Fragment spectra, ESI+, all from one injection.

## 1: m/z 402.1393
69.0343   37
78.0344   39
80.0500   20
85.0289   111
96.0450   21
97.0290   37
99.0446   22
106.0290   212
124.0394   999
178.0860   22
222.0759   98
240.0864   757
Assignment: C17H24NO10+; most likely C17H23NO10 as [M+H]+. No structure assigned. Energy setting: 27.5.
Assigned peaks: 85.0289 = C4H5O2+ | 106.0290 = C6H4NO+ | 124.0394 = C6H6NO2+ | 222.0759 = C11H12NO4+ | 240.0864 = C11H14NO5+

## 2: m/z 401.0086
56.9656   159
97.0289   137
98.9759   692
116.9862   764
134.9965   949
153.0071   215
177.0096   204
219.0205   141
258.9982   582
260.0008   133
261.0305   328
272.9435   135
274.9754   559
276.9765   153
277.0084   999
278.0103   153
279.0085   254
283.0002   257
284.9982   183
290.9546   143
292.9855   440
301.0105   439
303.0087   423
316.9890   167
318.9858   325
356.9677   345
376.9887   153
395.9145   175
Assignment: Reads as calcium adduct ion (CaC13H15NO9S+). Energy setting: 27.5.

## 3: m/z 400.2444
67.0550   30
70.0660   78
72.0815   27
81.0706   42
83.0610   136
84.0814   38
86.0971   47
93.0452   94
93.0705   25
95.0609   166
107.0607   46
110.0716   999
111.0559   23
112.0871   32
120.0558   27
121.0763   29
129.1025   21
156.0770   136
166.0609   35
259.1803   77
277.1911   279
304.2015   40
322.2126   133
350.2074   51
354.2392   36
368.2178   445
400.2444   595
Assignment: Best ion formula, uncertain: C19H34N3O6+. Energy setting: 27.5.
Assigned peaks: 70.0660 = C4H8N+ | 81.0706 = C6H9+ | 83.0610 = C4H7N2+ | 86.0971 = C5H12N+ | 93.0452 = C5H5N2+ | 95.0609 = C5H7N2+ | 107.0607 = C6H7N2+ | 110.0716 = C5H8N3+ | 156.0770 = C6H10N3O2+ | 259.1803 = C16H23N2O+ | 277.1911 = C16H25N2O2+ | 322.2126 = C17H28N3O3+ (C2H6O3 lost) | 350.2074 = C18H28N3O4+ (CH6O2 lost) | 400.2444 = precursor

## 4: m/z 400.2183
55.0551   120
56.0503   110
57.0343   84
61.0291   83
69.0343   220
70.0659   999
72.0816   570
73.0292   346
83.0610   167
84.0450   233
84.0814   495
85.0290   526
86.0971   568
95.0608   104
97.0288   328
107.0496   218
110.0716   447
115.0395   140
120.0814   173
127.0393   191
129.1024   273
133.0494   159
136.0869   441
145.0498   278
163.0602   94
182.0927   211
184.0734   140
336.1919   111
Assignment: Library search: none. No confident formula. Fragments with one fitting formula: 145.0498 C6H9O4+, 136.0869 C7H10N3+, 129.1024 C6H13N2O+, 127.0393 C6H7O3+, 120.0814 C8H10N+, 115.0395 C5H7O3+, 110.0716 C5H8N3+, 107.0496 C7H7O+, 97.0288 C5H5O2+, 95.0608 C5H7N2+, 86.0971 C5H12N+, 85.0290 C4H5O2+, 84.0814 C5H10N+, 84.0450 C4H6NO+, 83.0610 C4H7N2+. Energy setting: 27.5.

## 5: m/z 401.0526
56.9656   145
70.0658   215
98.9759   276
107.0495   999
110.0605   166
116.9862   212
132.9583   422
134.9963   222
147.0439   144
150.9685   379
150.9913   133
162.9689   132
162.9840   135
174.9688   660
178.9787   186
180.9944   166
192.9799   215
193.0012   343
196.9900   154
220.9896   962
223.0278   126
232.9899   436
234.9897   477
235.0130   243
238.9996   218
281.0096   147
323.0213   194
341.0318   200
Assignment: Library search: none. No confident formula. Neutral losses: C2H4O2 to 341.0318, C6H10O5 to 238.9996, C6H12O6 to 220.9896. Fragments with one fitting formula: 110.0605 C6H8NO+, 107.0495 C7H7O+, 70.0658 C4H8N+. Energy setting: 27.5.

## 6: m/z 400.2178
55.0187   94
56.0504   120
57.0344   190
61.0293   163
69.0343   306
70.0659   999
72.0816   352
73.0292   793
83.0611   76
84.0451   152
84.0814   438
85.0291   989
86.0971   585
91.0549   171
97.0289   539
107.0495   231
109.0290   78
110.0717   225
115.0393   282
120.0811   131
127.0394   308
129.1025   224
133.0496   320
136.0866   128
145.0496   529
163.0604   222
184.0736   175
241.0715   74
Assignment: Best ion formula, uncertain: C16H34NO10+. Energy setting: 27.5.
Assigned peaks: 55.0187 = C3H3O+ | 57.0344 = C3H5O+ | 61.0293 = C2H5O2+ | 69.0343 = C4H5O+ | 73.0292 = C3H5O2+ | 85.0291 = C4H5O2+ | 91.0549 = C7H7+ | 97.0289 = C5H5O2+ | 107.0495 = C7H7O+ | 109.0290 = C6H5O2+ | 115.0393 = C5H7O3+ | 127.0394 = C6H7O3+ | 133.0496 = C5H9O4+ | 145.0496 = C6H9O4+ | 163.0604 = C6H11O5+ | 184.0736 = C9H12O4+•

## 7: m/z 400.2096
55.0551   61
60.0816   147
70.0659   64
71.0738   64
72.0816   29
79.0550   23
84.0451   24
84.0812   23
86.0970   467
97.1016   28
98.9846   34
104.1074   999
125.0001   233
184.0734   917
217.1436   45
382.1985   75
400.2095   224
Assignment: Tentatively the lipid LPC 8:0;O (C16H34NO8P, [M+H]+). Energy setting: 27.5.
Assigned peaks: 55.0551 = C4H7+ | 60.0816 = C3H10N+ | 70.0659 = C4H8N+ | 86.0970 = C5H12N+ | 104.1074 = C5H14NO+ | 125.0001 = C2H6O4P+ | 184.0734 = C5H15NO4P+ | 217.1436 = C11H21O4+ | 400.2095 = precursor

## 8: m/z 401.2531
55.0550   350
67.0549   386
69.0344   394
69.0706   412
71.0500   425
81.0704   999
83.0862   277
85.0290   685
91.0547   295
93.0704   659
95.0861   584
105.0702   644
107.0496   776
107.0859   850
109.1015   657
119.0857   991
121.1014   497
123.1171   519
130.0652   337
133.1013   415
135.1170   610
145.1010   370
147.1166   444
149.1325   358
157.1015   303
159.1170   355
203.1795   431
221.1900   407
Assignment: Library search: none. No confident formula. Neutral losses: C6H12O6 to 221.1900. Fragments with one fitting formula: 159.1170 C12H15+, 157.1015 C12H13+, 149.1325 C11H17+, 135.1170 C10H15+, 133.1013 C10H13+, 130.0652 C9H8N+, 123.1171 C9H15+, 121.1014 C9H13+, 119.0857 C9H11+, 109.1015 C8H13+, 107.0859 C8H11+, 107.0496 C7H7O+, 105.0702 C8H9+, 95.0861 C7H11+, 93.0704 C7H9+, 91.0547 C7H7+, 85.0290 C4H5O2+, 83.0862 C6H11+, 81.0704 C6H9+, 69.0706 C5H9+, 67.0549 C5H7+. Energy setting: 27.5.

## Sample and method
Source given for the study: Cucurbita moschata
Mass spectrometer: Q Exactive
Project: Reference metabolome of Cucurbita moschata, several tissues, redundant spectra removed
